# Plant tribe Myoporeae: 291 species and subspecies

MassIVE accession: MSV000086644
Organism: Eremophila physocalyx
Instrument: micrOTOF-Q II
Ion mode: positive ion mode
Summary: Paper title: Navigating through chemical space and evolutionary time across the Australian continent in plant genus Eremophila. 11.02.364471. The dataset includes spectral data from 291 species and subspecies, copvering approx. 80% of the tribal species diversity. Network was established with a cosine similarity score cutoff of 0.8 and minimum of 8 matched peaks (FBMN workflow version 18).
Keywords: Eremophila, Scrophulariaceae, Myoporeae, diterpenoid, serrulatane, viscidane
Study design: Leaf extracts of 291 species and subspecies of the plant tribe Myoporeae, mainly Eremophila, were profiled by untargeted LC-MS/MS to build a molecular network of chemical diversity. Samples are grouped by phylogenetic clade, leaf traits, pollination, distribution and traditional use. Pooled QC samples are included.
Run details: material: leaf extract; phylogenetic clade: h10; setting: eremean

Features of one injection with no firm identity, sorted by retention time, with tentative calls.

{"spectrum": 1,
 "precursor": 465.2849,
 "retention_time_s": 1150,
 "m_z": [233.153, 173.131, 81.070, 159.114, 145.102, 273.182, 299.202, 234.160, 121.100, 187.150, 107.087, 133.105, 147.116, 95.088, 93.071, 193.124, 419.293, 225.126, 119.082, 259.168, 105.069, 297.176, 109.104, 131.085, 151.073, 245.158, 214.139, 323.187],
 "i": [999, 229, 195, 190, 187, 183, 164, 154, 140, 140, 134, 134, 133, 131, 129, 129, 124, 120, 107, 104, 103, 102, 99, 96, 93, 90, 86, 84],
 "annotation": ["C15H21O2+", "C13H17+", "C6H9+", "", "C11H13+", "C18H25O2+", "C20H27O2+", "", "C9H13+", "", "C8H11+", "", "C11H15+", "", "C7H9+", "C12H17O2+", "", "C16H17O+", "", "C17H23O2+", "C8H9+", "", "", "C10H11+", "C9H11O2+", "", "", "C18H27O5+"]}
Interpretation: Tentative composition C26H41O7+.

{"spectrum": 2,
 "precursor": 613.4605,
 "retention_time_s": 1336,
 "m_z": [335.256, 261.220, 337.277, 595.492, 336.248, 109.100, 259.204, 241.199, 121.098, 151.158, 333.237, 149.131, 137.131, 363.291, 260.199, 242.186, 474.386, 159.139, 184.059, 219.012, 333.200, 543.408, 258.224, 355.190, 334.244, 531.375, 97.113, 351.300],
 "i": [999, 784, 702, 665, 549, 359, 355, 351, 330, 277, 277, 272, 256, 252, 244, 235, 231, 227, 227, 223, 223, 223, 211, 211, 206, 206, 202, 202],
 "annotation": ["C21H35O3+", "C18H29O+", "C21H37O3+", "", "", "C8H13+", "C18H27O+", "", "", "", "", "C11H17+", "C10H17+", "C23H39O3+", "", "", "", "C9H19O2+", "", "C7H7O8+", "", "C34H55O5+", "", "", "", "", "", ""]}
Interpretation: Tentative composition C35H65O8+. This scan alone may not settle the call.
Chance of each structure for C35H64O8 [M+H]+: 0.25 Annomuricin B, CCCCCCCCCCCCC(O)C1CCC(C(O)CCCC(O)C(O)CCCCCC(O)CC2=CC(C)OC2=O)O1; 0.13 CCCCCCCCCCCCC(O)C1CCC(C(O)CCCCC(O)CCCCCC(O)CC2=CC(C)(O)OC2=O)O1; 0.03 donnaienin, CCCCCCCCCCCCCCC(O)C1CC(O)C(C(O)CCC(O)CCCCCC(O)CC2=CC(C)OC2=O)O1; 0.59 other

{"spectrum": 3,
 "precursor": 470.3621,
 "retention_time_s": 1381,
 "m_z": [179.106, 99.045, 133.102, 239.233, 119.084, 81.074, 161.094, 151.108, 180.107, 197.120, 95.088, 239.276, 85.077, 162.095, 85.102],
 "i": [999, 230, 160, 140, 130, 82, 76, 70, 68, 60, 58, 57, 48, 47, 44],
 "annotation": ["C11H15O2+", "C5H7O2+", "C10H13+", "", "C9H11+", "", "C11H13O+", "", "", "", "", "C17H35+", "", "", "C6H13+"]}
Interpretation: Tentative composition C30H48NO3+.
